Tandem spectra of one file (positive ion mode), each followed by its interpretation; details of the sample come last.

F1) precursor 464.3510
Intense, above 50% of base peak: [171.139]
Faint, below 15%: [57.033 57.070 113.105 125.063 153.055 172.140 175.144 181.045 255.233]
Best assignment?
By mass alone: 171.139 C10H19O2+, 57.070 C4H9+, 57.033 C3H5O+. Retention time: 24.1 min.

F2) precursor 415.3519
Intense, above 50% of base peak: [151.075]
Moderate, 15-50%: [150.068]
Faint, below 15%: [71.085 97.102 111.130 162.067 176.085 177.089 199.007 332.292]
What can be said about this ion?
Tentative composition C28H47O2+. A better scan would help confirm this. Estimated probability 0.75. Retention time: 23.1 min.
Candidates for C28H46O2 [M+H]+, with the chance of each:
- CC(C)=CCCC(C)CCCC(C)CCCC1(C)CCc2cc(O)c(C)c(C)c2O1, p=10%
- CC(=CCCC(C)CCCC1(C)CCc2cc(O)c(C)c(C)c2O1)CCCC(C)C, p=4%
- CC(C)=CCCC(C)CCCC(C)CCCC1(C)CCc2c(C)c(O)cc(C)c2O1, p=3%
- CC(=CCCC1(C)CCc2cc(O)c(C)c(C)c2O1)CCCC(C)CCCC(C)C, p=3%
- CC(=CCCC(C)CCCC1(C)CCc2c(C)c(O)cc(C)c2O1)CCCC(C)C, p=3%
- something else, p=77%
Peak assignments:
- 71.085 = C5H11+
- 97.102 = C7H13+
- 150.068 = C9H10O2+•
- 151.075 = C9H11O2+
- 162.067 = C10H10O2+•

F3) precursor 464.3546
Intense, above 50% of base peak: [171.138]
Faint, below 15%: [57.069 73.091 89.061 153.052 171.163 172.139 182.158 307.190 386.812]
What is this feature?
[M+NH4]+ of C24H46O7; a weak lead is Tetraethylene glycol di(2-ethylhexanoate), CCCCC(CC)C(=O)OCCOCCOCCOCCOC(=O)C(CC)CCCC or something close to it. Estimated probability 0.58. Retention time: 24.1 min.
Candidates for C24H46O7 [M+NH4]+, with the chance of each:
- Tetraethylene glycol di(2-ethylhexanoate), CCCCC(CC)C(=O)OCCOCCOCCOCCOC(=O)C(CC)CCCC, p=38%
- CC(C)CCCCC(=O)OCCOCCOCCOCCOC(=O)CCCCC(C)C, p=4%
- something else, p=58%
Peak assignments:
- 57.069 = C4H9+
- 171.138 = C10H19O2+

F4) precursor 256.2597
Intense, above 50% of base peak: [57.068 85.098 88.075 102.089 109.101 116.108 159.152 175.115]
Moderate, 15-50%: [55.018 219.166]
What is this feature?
By mass alone: 55.018 C3H3O+. Retention time: 23.3 min.

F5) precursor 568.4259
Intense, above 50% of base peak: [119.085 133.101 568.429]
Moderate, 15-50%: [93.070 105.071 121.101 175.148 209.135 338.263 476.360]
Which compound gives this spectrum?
By mass alone: 133.101 C10H13+, 121.101 C9H13+, 119.085 C9H11+, 105.071 C8H9+, 93.070 C7H9+. Retention time: 23.9 min.

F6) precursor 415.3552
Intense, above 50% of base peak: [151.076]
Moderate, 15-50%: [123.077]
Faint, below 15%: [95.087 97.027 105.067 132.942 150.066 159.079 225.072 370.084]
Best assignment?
Tentative composition C28H47O2+. Class: Prenol lipids. Estimated probability 0.55. Retention time: 23.4 min.
Candidates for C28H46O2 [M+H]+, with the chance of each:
- CC(C)=CCCC(C)CCCC(C)CCCC1(C)CCc2cc(O)c(C)c(C)c2O1, p=7%
- CC(=CCCC1(C)CCc2cc(O)c(C)c(C)c2O1)CCCC(C)CCCC(C)C, p=6%
- CC(=CCCC(C)CCCC1(C)CCc2cc(O)c(C)c(C)c2O1)CCCC(C)C, p=4%
- CC(C)=CCCC(C)CCCC(C)CCCC1(C)CCc2c(C)c(O)cc(C)c2O1, p=4%
- CC(=CCCC(C)CCCC1(C)CCc2c(C)c(O)cc(C)c2O1)CCCC(C)C, p=3%
- something else, p=76%
Peak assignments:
- 97.027 = C5H5O2+
- 151.076 = C9H11O2+
- 159.079 = C11H11O+

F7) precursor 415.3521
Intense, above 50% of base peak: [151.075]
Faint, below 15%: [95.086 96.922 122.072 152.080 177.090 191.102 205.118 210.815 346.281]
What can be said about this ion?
Tentative composition C28H47O2+. A better scan would help confirm this. Estimated probability 0.79. Retention time: 23.5 min.
Candidates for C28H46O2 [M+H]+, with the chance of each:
- dehydro-gamma-tocopherol, Cc1c(O)cc2c(c1C)OC(C)(CCCC(C)CCCC(C)CCCC(C)C)C=C2, p=14%
- CC(=CCCC1(C)CCc2cc(O)c(C)c(C)c2O1)CCCC(C)CCCC(C)C, p=9%
- CC(C)=CCCC(C)CCCC(C)CCCC1(C)CCc2cc(O)c(C)c(C)c2O1, p=7%
- CC(=CCCC(C)CCCC1(C)CCc2cc(O)c(C)c(C)c2O1)CCCC(C)C, p=5%
- CC(=CCCC1(C)CCc2c(C)c(O)cc(C)c2O1)CCCC(C)CCCC(C)C, p=3%
- something else, p=62%
Peak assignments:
- 95.086 = C7H11+
- 122.072 = C8H10O+•
- 151.075 = C9H11O2+
- 177.090 = C11H13O2+

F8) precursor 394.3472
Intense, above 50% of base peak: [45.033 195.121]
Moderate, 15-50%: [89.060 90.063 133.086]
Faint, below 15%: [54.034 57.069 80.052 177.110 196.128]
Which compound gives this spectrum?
By mass alone: 89.060 C4H9O2+, 57.069 C4H9+, 54.034 C3H4N+, 45.033 C2H5O+. Often a marker: 89.060 (polyethylene glycol unit); isomers are possible. Retention time: 22.9 min.

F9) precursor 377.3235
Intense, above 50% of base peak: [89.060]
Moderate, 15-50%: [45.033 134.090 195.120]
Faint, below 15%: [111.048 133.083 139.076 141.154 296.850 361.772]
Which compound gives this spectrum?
[M+H]+ of C21H44O5; a weak lead is 2-[2-[2-(2-tridecoxyethoxy)ethoxy]ethoxy]ethanol, CCCCCCCCCCCCCOCCOCCOCCOCCO or something close to it. A better scan would help confirm this. Estimated probability 0.52. Retention time: 23.0 min.
Candidates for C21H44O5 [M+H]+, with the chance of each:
- 2-[2-[2-(2-tridecoxyethoxy)ethoxy]ethoxy]ethanol, CCCCCCCCCCCCCOCCOCCOCCOCCO, p=52%
- something else, p=48%
Peak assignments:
- 45.033 = C2H5O+
- 139.076 = C8H11O2+

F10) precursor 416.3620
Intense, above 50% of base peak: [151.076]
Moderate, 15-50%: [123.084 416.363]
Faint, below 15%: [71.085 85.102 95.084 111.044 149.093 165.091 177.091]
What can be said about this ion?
By mass alone: 71.085 C5H11+. Retention time: 23.1 min.

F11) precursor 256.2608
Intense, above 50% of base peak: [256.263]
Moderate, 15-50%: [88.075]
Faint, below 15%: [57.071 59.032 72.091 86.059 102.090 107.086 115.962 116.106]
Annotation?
Composition C16H34NO+; not identified further. A better scan would help confirm this. Retention time: 23.3 min.

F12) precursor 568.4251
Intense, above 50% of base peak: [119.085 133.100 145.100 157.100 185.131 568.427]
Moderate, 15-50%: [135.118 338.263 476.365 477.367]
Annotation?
By mass alone: 119.085 C9H11+. Retention time: 24.0 min.

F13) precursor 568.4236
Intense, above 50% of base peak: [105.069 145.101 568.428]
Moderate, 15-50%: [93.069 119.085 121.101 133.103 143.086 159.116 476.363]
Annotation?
By mass alone: 145.101 C11H13+, 143.086 C11H11+, 121.101 C9H13+. Retention time: 23.8 min.

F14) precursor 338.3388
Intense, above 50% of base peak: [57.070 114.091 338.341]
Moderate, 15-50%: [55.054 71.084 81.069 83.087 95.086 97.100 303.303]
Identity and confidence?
Probably FA 22:1 amide, C22H43NO, as [M+H]+. Estimated probability 0.81. Retention time: 23.4 min.
Peak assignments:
- 55.054 = C4H7+
- 57.070 = C4H9+
- 71.084 = C5H11+
- 81.069 = C6H9+
- 95.086 = C7H11+
- 97.100 = C7H13+
- 114.091 = C6H12NO+
- 303.303 = C22H39+ (H2O + NH3 lost)
- 338.341 = C22H44NO+ precursor

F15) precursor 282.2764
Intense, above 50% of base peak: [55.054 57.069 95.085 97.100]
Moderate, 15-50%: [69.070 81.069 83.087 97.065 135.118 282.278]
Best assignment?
Tentatively the lipid FA 18:1 amide (C18H35NO, [M+H]+). Estimated probability 0.54. Retention time: 23.9 min.
Peak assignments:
- 55.054 = C4H7+
- 57.069 = C4H9+
- 69.070 = C5H9+
- 81.069 = C6H9+
- 95.085 = C7H11+
- 97.065 = C6H9O+
- 97.100 = C7H13+
- 282.278 = C18H36NO+ precursor

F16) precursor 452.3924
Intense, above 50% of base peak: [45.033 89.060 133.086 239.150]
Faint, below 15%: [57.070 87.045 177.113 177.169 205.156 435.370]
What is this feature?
Tentative composition C24H54NO6+. A better scan would help confirm this. Estimated probability 0.72. Retention time: 24.1 min.
Candidates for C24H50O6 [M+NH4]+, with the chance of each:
- CCCCCCCCCCCCCCOCCOCCOCCOCCOCCO, p=27%
- CCCCCCCOCCOCCOCCOCCOCCOCCCCCCC, p=6%
- something else, p=67%
Peak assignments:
- 45.033 = C2H5O+
- 57.070 = C4H9+
- 87.045 = C4H7O2+
- 239.150 = C10H23O6+
- 435.370 = C24H51O6+ (NH3 lost)

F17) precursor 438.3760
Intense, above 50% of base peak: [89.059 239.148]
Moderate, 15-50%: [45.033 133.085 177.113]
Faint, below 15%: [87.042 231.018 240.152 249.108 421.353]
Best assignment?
Likely formula C23H48O6 ([M+NH4]+, ion C23H52NO6+). Estimated probability 0.85. Retention time: 23.0 min.
Candidates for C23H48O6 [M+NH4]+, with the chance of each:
- 2-[2-[2-[2-(2-tridecoxyethoxy)ethoxy]ethoxy]ethoxy]ethanol, CCCCCCCCCCCCCOCCOCCOCCOCCOCCO, p=13%
- CCCCCCCCCCCC(C)OCCOCCOCCOCCOCCO (in silico), p=8%
- CCCCCCCC(CCCCC)OCCOCCOCCOCCOCCO, p=3%
- something else, p=76%
Peak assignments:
- 45.033 = C2H5O+
- 239.148 = C10H23O6+
- 421.353 = C23H49O6+ (NH3 lost)

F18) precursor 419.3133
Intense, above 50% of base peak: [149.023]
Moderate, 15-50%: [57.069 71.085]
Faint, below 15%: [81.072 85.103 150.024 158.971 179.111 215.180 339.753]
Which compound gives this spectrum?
Likely formula C26H42O4 ([M+H]+, ion C26H43O4+). Class: Benzene and substituted derivatives. A better scan would help confirm this. Estimated probability 0.79. Retention time: 23.4 min.
Candidates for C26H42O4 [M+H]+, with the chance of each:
- Diisononyl phthalate, CC(C)CCCCCCOC(=O)c1ccccc1C(=O)OCCCCCCC(C)C, p=9%
- Maxacalcitol, C=C1C(=CC=C2CCCC3(C)C2CCC3C(C)OCCC(C)(C)O)CC(O)CC1O, p=7%
- Octyl decyl phthalate, CCCCCCCCCCOC(=O)c1ccccc1C(=O)OCCCCCCCC, p=5%
- something else, p=79%
Peak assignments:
- 57.069 = C4H9+
- 71.085 = C5H11+
- 149.023 = C8H5O3+
- 215.180 = C16H23+

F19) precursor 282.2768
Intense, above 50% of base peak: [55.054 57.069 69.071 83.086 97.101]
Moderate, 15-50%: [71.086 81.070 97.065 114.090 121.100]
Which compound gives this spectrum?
Tentatively the lipid FA 18:1 amide (C18H35NO, [M+H]+). Estimated probability 0.54. Retention time: 24.2 min.
Peak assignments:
- 55.054 = C4H7+
- 57.069 = C4H9+
- 69.071 = C5H9+
- 71.086 = C5H11+
- 81.070 = C6H9+
- 83.086 = C6H11+
- 97.065 = C6H9O+
- 97.101 = C7H13+
- 114.090 = C6H12NO+
- 121.100 = C9H13+

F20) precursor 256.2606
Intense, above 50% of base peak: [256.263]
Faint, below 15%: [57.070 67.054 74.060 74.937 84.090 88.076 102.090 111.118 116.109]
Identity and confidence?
[M+H]+ of C16H33NO; a weak lead is Palmitamide, CCCCCCCCCCCCCCCC(N)=O or something close to it. Estimated probability 0.56. Retention time: 23.3 min.
Candidates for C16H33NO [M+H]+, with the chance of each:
- Palmitamide, CCCCCCCCCCCCCCCC(N)=O, p=12%
- something else, p=88%
Peak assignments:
- 57.070 = C4H9+
- 67.054 = C5H7+
- 74.060 = C3H8NO+
- 88.076 = C4H10NO+
- 102.090 = C5H12NO+
- 111.118 = C8H15+
- 256.263 = C16H34NO+ precursor

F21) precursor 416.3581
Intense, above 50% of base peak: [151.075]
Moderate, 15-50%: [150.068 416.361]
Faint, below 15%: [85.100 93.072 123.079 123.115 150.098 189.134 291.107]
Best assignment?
By mass alone: 85.100 C6H13+. Retention time: 22.9 min.

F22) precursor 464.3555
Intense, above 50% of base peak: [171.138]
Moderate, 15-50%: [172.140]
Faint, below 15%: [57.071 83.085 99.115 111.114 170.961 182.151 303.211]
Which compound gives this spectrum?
Tentative composition C24H50NO7+. A better scan would help confirm this. Estimated probability 0.85. Retention time: 24.2 min.
Candidates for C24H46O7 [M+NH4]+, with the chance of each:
- Tetraethylene glycol di(2-ethylhexanoate), CCCCC(CC)C(=O)OCCOCCOCCOCCOC(=O)C(CC)CCCC, p=16%
- 2-[2-[2-(2-octanoyloxyethoxy)ethoxy]ethoxy]ethyl octanoate, CCCCCCCC(=O)OCCOCCOCCOCCOC(=O)CCCCCCC, p=3%
- something else, p=81%
Peak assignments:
- 57.071 = C4H9+
- 83.085 = C6H11+
- 171.138 = C10H19O2+

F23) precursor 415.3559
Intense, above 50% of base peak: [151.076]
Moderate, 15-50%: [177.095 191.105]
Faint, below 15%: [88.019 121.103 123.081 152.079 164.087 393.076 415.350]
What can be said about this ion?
Tentative composition C28H47O2+. Estimated probability 0.55. Retention time: 23.4 min.
Candidates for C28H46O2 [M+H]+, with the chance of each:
- CC(=CCCC1(C)CCc2cc(O)c(C)c(C)c2O1)CCCC(C)CCCC(C)C, p=14%
- CC(C)=CCCC(C)CCCC(C)CCCC1(C)CCc2cc(O)c(C)c(C)c2O1, p=9%
- CC(=CCCC(C)CCCC1(C)CCc2cc(O)c(C)c(C)c2O1)CCCC(C)C, p=7%
- CC(=CCCC(C)CCCC1(C)CCc2c(C)c(O)cc(C)c2O1)CCCC(C)C, p=6%
- CC(C)=CCCC(C)CCCC(C)CCC1(C)CCc2c(C)c(O)c(C)c(C)c2O1, p=6%
- something else, p=58%
Peak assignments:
- 123.081 = C8H11O+
- 151.076 = C9H11O2+
- 191.105 = C12H15O2+

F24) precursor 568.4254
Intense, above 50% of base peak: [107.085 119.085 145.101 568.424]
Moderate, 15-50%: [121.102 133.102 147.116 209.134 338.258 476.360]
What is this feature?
By mass alone: 147.116 C11H15+, 145.101 C11H13+, 121.102 C9H13+, 119.085 C9H11+, 107.085 C8H11+. Retention time: 23.8 min.

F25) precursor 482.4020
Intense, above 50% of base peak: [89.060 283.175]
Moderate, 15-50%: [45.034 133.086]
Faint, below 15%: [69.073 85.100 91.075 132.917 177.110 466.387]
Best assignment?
Likely formula C25H52O7 ([M+NH4]+, ion C25H56NO7+). Class: Organooxygen compounds. A better scan would help confirm this. Estimated probability 0.87. Retention time: 23.1 min.
Candidates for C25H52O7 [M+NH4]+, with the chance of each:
- CCCCCCCCCCCCCOCCOCCOCCOCCOCCOCCO, p=25%
- CCCCCCCCCCCC(C)OCCOCCOCCOCCOCCOCCO (in silico), p=5%
- something else, p=70%
Peak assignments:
- 45.034 = C2H5O+
- 91.075 = C4H11O2+
- 283.175 = C12H27O7+

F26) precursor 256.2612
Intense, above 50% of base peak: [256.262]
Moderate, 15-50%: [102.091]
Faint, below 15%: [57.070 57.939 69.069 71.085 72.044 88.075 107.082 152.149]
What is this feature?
[M+H]+ of C16H33NO; a weak lead is Palmitamide, CCCCCCCCCCCCCCCC(N)=O or something close to it. Estimated probability 0.56. Retention time: 23.3 min.
Candidates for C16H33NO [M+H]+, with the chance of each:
- Palmitamide, CCCCCCCCCCCCCCCC(N)=O, p=26%
- something else, p=74%
Peak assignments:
- 57.070 = C4H9+
- 69.069 = C5H9+
- 71.085 = C5H11+
- 72.044 = C3H6NO+
- 88.075 = C4H10NO+
- 102.091 = C5H12NO+
- 256.262 = C16H34NO+ precursor

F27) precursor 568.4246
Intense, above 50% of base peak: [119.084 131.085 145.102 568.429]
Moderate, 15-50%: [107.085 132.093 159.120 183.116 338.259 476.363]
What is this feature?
By mass alone: 145.102 C11H13+, 131.085 C10H11+, 107.085 C8H11+. Retention time: 24.1 min.

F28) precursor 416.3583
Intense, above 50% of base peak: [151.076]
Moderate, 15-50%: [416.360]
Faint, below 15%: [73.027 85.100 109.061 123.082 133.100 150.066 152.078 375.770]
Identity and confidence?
Tentative composition C28H47O2+. The selected precursor is its M+1 isotope peak. Estimated probability 0.64. Retention time: 23.4 min.

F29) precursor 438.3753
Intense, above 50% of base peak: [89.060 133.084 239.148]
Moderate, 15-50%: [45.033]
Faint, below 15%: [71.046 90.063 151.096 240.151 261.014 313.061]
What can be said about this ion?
Likely formula C23H48O6 ([M+NH4]+, ion C23H52NO6+). Estimated probability 0.85. Retention time: 23.0 min.
Candidates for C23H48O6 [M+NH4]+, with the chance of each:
- 2-[2-[2-[2-(2-tridecoxyethoxy)ethoxy]ethoxy]ethoxy]ethanol, CCCCCCCCCCCCCOCCOCCOCCOCCOCCO, p=13%
- CCCCCCCCCCCC(C)OCCOCCOCCOCCOCCO (in silico), p=8%
- CCCCCCCC(CCCCC)OCCOCCOCCOCCOCCO, p=3%
- something else, p=76%
Peak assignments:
- 45.033 = C2H5O+
- 151.096 = C6H15O4+
- 239.148 = C10H23O6+

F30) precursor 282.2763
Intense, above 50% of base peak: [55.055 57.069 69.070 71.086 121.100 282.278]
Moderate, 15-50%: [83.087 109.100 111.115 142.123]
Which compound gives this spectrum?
Tentative composition C18H36NO+. Estimated probability 0.77. Retention time: 23.9 min.
Peak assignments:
- 55.055 = C4H7+
- 57.069 = C4H9+
- 69.070 = C5H9+
- 71.086 = C5H11+
- 109.100 = C8H13+
- 121.100 = C9H13+
- 142.123 = C8H16NO+
- 282.278 = C18H36NO+ precursor

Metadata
Organism or sample type: Nepenthes x ventrata
Acquired on: Bruker Daltonics maXis series
Time: 72 h
Treatment: fed Drosophila melanogaster
Material: leaf blade
Method: diluted 1:10 injection, positive mode
Extract: polar (methanol buffer)
Project: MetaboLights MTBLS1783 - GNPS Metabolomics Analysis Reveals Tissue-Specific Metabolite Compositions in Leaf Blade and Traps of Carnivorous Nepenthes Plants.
